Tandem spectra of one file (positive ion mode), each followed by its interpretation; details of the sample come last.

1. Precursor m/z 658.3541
126.0545 (4) C6H8NO2+; 155.0794 (19); 167.1219 (9); 204.0848 (4); 204.9764 (3); 213.1247 (7); 223.2411 (3) C16H31+; 252.1381 (7) C17H18NO+; 310.1716 (13) C10H24N5O6+; 349.1923 (11); 402.3972 (3); 407.2287 (20); 429.9418 (4); 504.2808 (24); 505.2852 (17) C27H41N2O7+; 558.4675 (5); 577.3184 (4) C29H45N4O8+ (C3H3N3 lost); 658.3541 (100) C32H48N7O8+ precursor
ID: Likely formula C32H47N7O8 ([M+H]+, ion C32H48N7O8+). Class: Polypeptides. This scan alone may not settle the call. tR 111 s.
Structure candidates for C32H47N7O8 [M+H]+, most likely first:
NCC(=O)N1CCCC1C(=O)N1CCCC1C(=O)N1CCCC1C(=O)N1CCCC1C(=O)N1CCCC1C(=O)N1CCCC1C(=O)O (in silico), p=0.16
not listed, p=0.84

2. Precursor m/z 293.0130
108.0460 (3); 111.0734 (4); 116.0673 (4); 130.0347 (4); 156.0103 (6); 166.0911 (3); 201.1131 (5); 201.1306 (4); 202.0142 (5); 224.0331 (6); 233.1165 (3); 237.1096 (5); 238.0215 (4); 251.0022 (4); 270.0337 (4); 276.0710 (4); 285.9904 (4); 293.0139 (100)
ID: Best ion formula, uncertain: C9H10N4NaO2S2+. This scan alone may not settle the call. tR 134 s.

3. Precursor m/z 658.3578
155.0818 (17) C7H11N2O2+; 213.1210 (11); 252.1415 (13); 299.0505 (5); 310.1768 (21); 345.0676 (6); 349.1918 (10); 407.2285 (15); 409.1428 (5) C16H21N6O7+; 417.3914 (4); 446.2568 (6); 485.1718 (4); 504.2784 (18); 505.2812 (11); 506.2841 (6); 536.8170 (6); 655.7792 (5); 658.3536 (100) C32H48N7O8+ precursor
ID: Likely formula C32H47N7O8 ([M+H]+, ion C32H48N7O8+). Class: Polypeptides. This scan alone may not settle the call. tR 109 s.
Structure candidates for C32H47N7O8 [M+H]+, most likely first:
NCC(=O)N1CCCC1C(=O)N1CCCC1C(=O)N1CCCC1C(=O)N1CCCC1C(=O)N1CCCC1C(=O)N1CCCC1C(=O)O (in silico), p=0.16
not listed, p=0.84

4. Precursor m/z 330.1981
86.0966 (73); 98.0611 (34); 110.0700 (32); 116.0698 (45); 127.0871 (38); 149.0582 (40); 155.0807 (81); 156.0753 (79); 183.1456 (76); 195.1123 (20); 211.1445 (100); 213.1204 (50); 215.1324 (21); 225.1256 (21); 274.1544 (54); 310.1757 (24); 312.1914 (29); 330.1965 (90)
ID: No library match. No formula scored well. Fragments with one fitting formula: 127.0871 C6H11N2O+, 116.0698 C5H10NO2+, 86.0966 C5H12N+. Commonly read as 86.0966 (leucine or isoleucine immonium), though other structures fit. tR 117 s.

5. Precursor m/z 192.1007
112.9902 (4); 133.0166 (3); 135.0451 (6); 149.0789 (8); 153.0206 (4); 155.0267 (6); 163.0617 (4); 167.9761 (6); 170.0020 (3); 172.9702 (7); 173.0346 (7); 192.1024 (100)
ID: Best ion formula, uncertain: C11H14NO2+. This scan alone may not settle the call. tR 126 s.

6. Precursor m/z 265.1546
104.0513 (12); 120.0813 (100) C8H10N+; 122.0250 (6); 140.8555 (7); 150.9810 (8); 170.9609 (9); 172.9514 (7); 198.9525 (5); 201.0105 (7); 214.1122 (11); 216.0106 (7); 219.1494 (6) C13H19N2O+ (CH2O2 lost); 220.0320 (7); 227.9683 (6); 246.0699 (6); 256.9096 (6); 257.1056 (8); 265.1564 (33) C14H21N2O3+ precursor
ID: Likely Phenylalanylvaline, CC(C)C(NC(=O)C(N)Cc1ccccc1)C(=O)O or a close isomer (C14H20N2O3, [M+H]+). Class: Carboxylic acids and derivatives. This scan alone may not settle the call. tR 98 s.
Structure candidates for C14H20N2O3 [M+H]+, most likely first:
Phenylalanylvaline, CC(C)C(NC(=O)C(N)Cc1ccccc1)C(=O)O, p=0.75
not listed, p=0.25

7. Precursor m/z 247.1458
85.0993 (9); 118.0663 (30); 119.0688 (8); 131.0223 (10); 132.0971 (9); 138.0278 (8); 143.0734 (14); 144.0797 (19) C10H10N+; 145.0540 (9); 146.0594 (37) C9H8NO+; 147.0502 (11); 147.0700 (24); 150.1794 (10); 188.0704 (100) C11H10NO2+ (C3H9N lost); 190.9505 (7); 201.0243 (6); 201.0715 (9); 247.1460 (20) C14H19N2O2+ precursor
ID: Best ion formula, uncertain: C14H19N2O2+. tR 85 s.

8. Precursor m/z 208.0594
105.0321 (2); 105.0719 (4); 128.0251 (5); 134.0617 (3); 136.0759 (3); 137.0555 (3); 144.0417 (12); 161.9949 (3); 162.0233 (3); 162.0544 (100) C9H8NO2+ (CH2O2 lost); 163.0575 (17); 168.0514 (3); 172.0509 (3); 183.9743 (3); 184.9704 (5); 186.1153 (4); 190.0509 (9); 208.0598 (14) C10H10NO4+ precursor
ID: Likely formula C10H9NO4 ([M+H]+, ion C10H10NO4+). This scan alone may not settle the call. tR 95 s.

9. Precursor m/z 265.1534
91.0221 (4); 103.0533 (4) C8H7+; 117.0320 (8) C8H5O+; 120.0737 (5); 121.0874 (4); 145.0276 (22) C9H5O2+; 146.0298 (5); 149.0572 (6); 150.0591 (4); 173.0116 (4); 177.0531 (100) C10H9O3+ feruloyl acylium; 178.0589 (10); 192.0862 (6); 205.9492 (4); 213.0196 (4); 238.0350 (4); 243.2735 (4); 254.0383 (3)
ID: [M+H]+ of C14H20N2O3, probably Feruloylputrescine, COc1cc(C=CC(=O)NCCCCN)ccc1O. Class: Cinnamic acids and derivatives. This scan alone may not settle the call. tR 111 s.
Structure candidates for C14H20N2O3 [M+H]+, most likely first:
Feruloylputrescine, COc1cc(C=CC(=O)NCCCCN)ccc1O, p=0.74
not listed, p=0.26

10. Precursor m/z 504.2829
98.0542 (5); 118.0774 (6); 126.0566 (26); 167.1036 (6); 193.0201 (6); 195.1149 (6) C15H15+; 213.1231 (52) C10H17N2O3+; 214.1269 (11); 256.8771 (7); 310.1759 (32) C15H24N3O4+; 347.3086 (6); 348.8910 (6); 388.0510 (5); 398.0984 (5); 407.2342 (20); 408.2406 (5); 415.8725 (6); 504.2798 (100) C25H38N5O6+ precursor
ID: Best ion formula, uncertain: C25H38N5O6+. This scan alone may not settle the call. tR 77 s.
Structure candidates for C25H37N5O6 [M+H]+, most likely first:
O=C(O)C1CCCN1C(=O)C1CCCN1C(=O)C1CCCN1C(=O)C1CCCN1C(=O)C1CCCN1, p=0.10
not listed, p=0.90

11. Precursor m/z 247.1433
118.9884 (3); 144.0799 (5) C10H10N+; 146.0623 (21); 147.0349 (6); 159.0220 (4); 161.1136 (5); 170.0339 (4); 173.0807 (4); 188.0689 (100) C11H10NO2+ (C3H9N lost); 189.0252 (4); 189.0759 (10); 190.9641 (3); 191.0200 (4); 219.0223 (3); 228.1083 (4); 233.9747 (4); 236.9427 (4); 247.1412 (19) C14H19N2O2+ precursor
ID: Composition C14H19N2O2+; not identified further. This scan alone may not settle the call. tR 80 s.

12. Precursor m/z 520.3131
116.0698 (7) C5H10NO2+; 195.1142 (12); 211.1397 (8) C6H19N4O4+; 213.1194 (30) C5H17N4O5+; 214.1242 (10); 310.1783 (51) C20H24NO2+; 311.1889 (6) C11H27N4O6+; 370.0821 (6); 375.1135 (7); 407.2268 (20) C20H31N4O5+; 407.6704 (6); 408.2191 (7) C19H30N5O5+; 444.9401 (7); 470.4746 (7); 503.2878 (6) C26H39N4O6+ (NH3 lost); 513.8811 (7); 518.2410 (7); 520.3125 (100) C26H42N5O6+ precursor
ID: Likely formula C26H41N5O6 ([M+H]+, ion C26H42N5O6+). Class: Polypeptides. This scan alone may not settle the call. tR 137 s.
Structure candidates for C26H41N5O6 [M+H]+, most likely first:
CCC(C)C(N)C(=O)N1CCCC1C(=O)N1CCCC1C(=O)N1CCCC1C(=O)N1CCCC1C(=O)O (in silico), p=0.11
CC(C)CC(N)C(=O)N1CCCC1C(=O)N1CCCC1C(=O)N1CCCC1C(=O)N1CCCC1C(=O)O (in silico), p=0.07
not listed, p=0.82

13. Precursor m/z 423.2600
126.0552 (21) C6H8NO2+; 183.1486 (19) C10H19N2O+; 184.1529 (10); 211.1454 (47); 213.0444 (10); 213.0792 (15); 213.1235 (95) C10H17N2O3+; 214.1317 (9) C13H16N3+; 240.9809 (9); 245.1119 (11) C10H17N2O5+; 309.0275 (11); 310.1185 (9); 310.1753 (40) C15H24N3O4+; 349.8496 (11); 367.1900 (9); 369.9540 (12); 408.9865 (9); 423.2592 (100) C21H35N4O5+ precursor
ID: Best ion formula, uncertain: C21H35N4O5+. tR 113 s.
Structure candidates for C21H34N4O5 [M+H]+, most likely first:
CCC(C)C(N)C(=O)N1CCCC1C(=O)N1CCCC1C(=O)N1CCCC1C(=O)O (in silico), p=0.06
CC(C)CC(N)C(=O)N1CCCC1C(=O)N1CCCC1C(=O)N1CCCC1C(=O)O (in silico), p=0.04
not listed, p=0.90

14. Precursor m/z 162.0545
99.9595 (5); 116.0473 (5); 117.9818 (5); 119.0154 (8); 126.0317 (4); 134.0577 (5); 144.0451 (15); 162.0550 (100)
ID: Composition C9H8NO2+; not identified further. This scan alone may not settle the call. tR 97 s.

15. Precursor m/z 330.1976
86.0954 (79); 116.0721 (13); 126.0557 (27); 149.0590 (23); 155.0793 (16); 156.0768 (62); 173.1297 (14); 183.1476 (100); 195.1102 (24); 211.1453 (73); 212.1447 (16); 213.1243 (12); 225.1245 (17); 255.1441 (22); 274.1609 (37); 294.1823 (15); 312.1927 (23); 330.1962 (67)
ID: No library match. No formula scored well. Fragments with one fitting formula: 126.0557 C6H8NO2+, 86.0954 C5H12N+. Commonly read as 86.0954 (leucine or isoleucine immonium), though other structures fit. tR 118 s.

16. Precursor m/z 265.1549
89.1084 (10); 115.0844 (5); 116.0711 (21) C5H10NO2+; 117.0720 (10); 120.0792 (16) C8H10N+; 120.8623 (6); 121.0849 (9) C5H13O3+; 123.0974 (6); 145.0249 (14); 146.0415 (5); 149.0619 (10); 166.0850 (32) C9H12NO2+ (C5H9NO lost); 177.0535 (97) C10H9O3+ (C4H12N2 lost); 178.0579 (8); 214.9225 (5); 238.8690 (5); 248.1275 (7) C14H18NO3+ (NH3 lost); 265.1546 (100) C14H21N2O3+ precursor
ID: Likely Feruloylputrescine, COc1cc(C=CC(=O)NCCCCN)ccc1O or a close isomer (C14H20N2O3, [M+H]+). Class: Cinnamic acids and derivatives. tR 116 s.
Structure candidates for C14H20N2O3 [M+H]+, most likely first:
Feruloylputrescine, COc1cc(C=CC(=O)NCCCCN)ccc1O, p=0.45
COc1ccc(C=CC(=O)NCCCCN)cc1O, p=0.25
not listed, p=0.30

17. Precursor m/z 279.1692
97.1028 (4); 120.0807 (100) C8H10N+; 132.1017 (19) C6H14NO2+; 138.0757 (7); 153.0344 (8); 171.0932 (6); 179.0180 (4); 182.9022 (6); 183.0395 (5); 186.9970 (5); 216.0750 (7); 222.0067 (9); 228.9033 (4); 233.1600 (7); 237.9445 (13); 245.9579 (7); 256.0679 (9); 274.0244 (7)
ID: Likely formula C15H22N2O3 ([M+H]+, ion C15H23N2O3+). This scan alone may not settle the call. tR 138 s.

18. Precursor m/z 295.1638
86.0926 (13); 130.0658 (9) C9H8N+; 131.0021 (8); 136.0438 (7); 136.0752 (100) C8H10NO+; 137.0800 (8); 143.0738 (11); 146.9939 (9); 161.0067 (7); 169.1697 (9); 197.1276 (8) C10H17N2O2+ (C5H6O2 lost); 200.9209 (8); 216.9460 (7); 254.9037 (7); 271.9743 (8); 272.9251 (7); 273.0255 (7); 295.1666 (30) C15H23N2O4+ precursor
ID: [M+H]+ of C15H22N2O4; a weak lead is H-Tyr-Leu-OH, CC(C)CC(NC(=O)C(N)Cc1ccc(O)cc1)C(=O)O or something close to it. Class: Carboxylic acids and derivatives. This scan alone may not settle the call. tR 112 s.
Structure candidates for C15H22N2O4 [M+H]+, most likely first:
CCCCC(NC(=O)C(N)Cc1ccc(O)cc1)C(=O)O, p=0.13
H-Tyr-Leu-OH, CC(C)CC(NC(=O)C(N)Cc1ccc(O)cc1)C(=O)O, p=0.06
H-Tyr-Ile-OH, CCC(C)C(NC(=O)C(N)Cc1ccc(O)cc1)C(=O)O, p=0.05
not listed, p=0.76

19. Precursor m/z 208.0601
81.0690 (3); 128.0266 (5); 145.0470 (7); 151.0723 (4); 162.0550 (100) C9H8NO2+ (CH2O2 lost); 163.0563 (12); 167.0956 (6); 175.1084 (5); 179.0039 (5); 182.8824 (5); 187.0095 (6); 190.0520 (13); 190.9366 (4); 191.0517 (6); 191.9386 (4); 202.9664 (4); 204.9120 (5); 208.0626 (24)
ID: Likely formula C10H9NO4 ([M+H]+, ion C10H10NO4+). This scan alone may not settle the call. tR 94 s.
Structure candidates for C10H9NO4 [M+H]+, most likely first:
2-(6-hydroxy-2-oxo-1,3-dihydroindol-3-yl)acetic acid, O=C(O)CC1C(=O)Nc2cc(O)ccc21, p=0.15
2-(5-hydroxy-2-oxo-1,3-dihydroindol-3-yl)acetic acid, O=C(O)CC1C(=O)Nc2ccc(O)cc21 (in silico), p=0.06
not listed, p=0.79

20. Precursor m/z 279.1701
86.0957 (6) C5H12N+; 103.0529 (8) C8H7+; 120.0814 (100) C8H10N+; 121.0835 (23); 131.0928 (8); 192.9104 (11); 192.9880 (8); 202.0683 (6); 206.9842 (6); 214.9181 (7); 225.0555 (6); 231.0142 (6); 231.9330 (7); 233.1690 (7); 234.1187 (6); 240.0250 (9); 241.0417 (7); 279.1712 (40) C15H23N2O3+ precursor
ID: [M+H]+ of C15H22N2O3; a weak lead is Phenylalanylisoleucine, CCC(C)C(NC(=O)C(N)Cc1ccccc1)C(=O)O or something close to it. Class: Carboxylic acids and derivatives. tR 139 s.

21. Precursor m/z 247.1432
118.0681 (8); 143.0945 (8); 144.0810 (12) C10H10N+; 144.9796 (9); 146.0603 (38) C9H8NO+; 163.0813 (11); 182.9962 (9); 188.0405 (15); 188.0683 (100) C11H10NO2+ (C3H9N lost); 189.0669 (16); 195.0538 (13); 205.0108 (10); 218.1130 (13); 222.9380 (11); 226.9508 (10); 227.9716 (8); 234.0331 (9); 237.0319 (8)
ID: Best ion formula, uncertain: C14H19N2O2+. tR 79 s.

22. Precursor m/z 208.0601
95.0832 (1); 102.9686 (2); 134.0527 (2); 137.1321 (1); 143.9957 (3); 144.0350 (3); 144.9825 (2); 148.0397 (3); 154.9470 (2); 162.0113 (5); 162.0551 (100) C9H8NO2+ (CH2O2 lost); 163.0600 (3); 184.9819 (3); 190.0144 (2); 190.0503 (36) C10H8NO3+ (H2O lost); 191.0504 (2); 204.0446 (2); 208.0614 (13) C10H10NO4+ precursor
ID: Likely formula C10H9NO4 ([M+H]+, ion C10H10NO4+). This scan alone may not settle the call. tR 96 s.

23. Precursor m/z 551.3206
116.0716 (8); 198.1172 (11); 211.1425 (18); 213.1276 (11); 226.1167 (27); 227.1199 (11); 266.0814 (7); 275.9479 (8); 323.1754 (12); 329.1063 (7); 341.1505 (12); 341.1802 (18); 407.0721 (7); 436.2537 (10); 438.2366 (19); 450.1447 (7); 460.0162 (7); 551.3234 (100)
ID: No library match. No formula scored well. tR 124 s.

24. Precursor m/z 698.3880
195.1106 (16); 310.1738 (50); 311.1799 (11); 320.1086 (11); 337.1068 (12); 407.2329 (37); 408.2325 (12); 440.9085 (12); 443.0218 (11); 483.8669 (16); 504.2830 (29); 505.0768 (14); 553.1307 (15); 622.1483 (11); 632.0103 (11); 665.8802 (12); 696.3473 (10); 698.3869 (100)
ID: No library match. Ranked ion formulas (unconfirmed): C46H52NO5+, score 0.11. tR 122 s.

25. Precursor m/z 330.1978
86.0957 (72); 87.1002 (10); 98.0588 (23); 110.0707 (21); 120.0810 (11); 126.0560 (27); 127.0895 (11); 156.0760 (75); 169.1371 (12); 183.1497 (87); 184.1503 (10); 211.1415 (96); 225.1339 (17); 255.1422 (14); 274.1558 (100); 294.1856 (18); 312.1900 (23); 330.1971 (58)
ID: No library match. No formula scored well. Fragments with one fitting formula: 120.0810 C8H10N+, 86.0957 C5H12N+. Commonly read as 86.0957 (leucine or isoleucine immonium), though other structures fit. tR 120 s.

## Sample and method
Source: Homo sapiens
MS platform: impact
Material: feces
Extract: ethanol-water (9:1)
Time: day 12
Clinical group: healthy
Method: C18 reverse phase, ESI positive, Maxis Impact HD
Project: Malawi Legume Study
MassIVE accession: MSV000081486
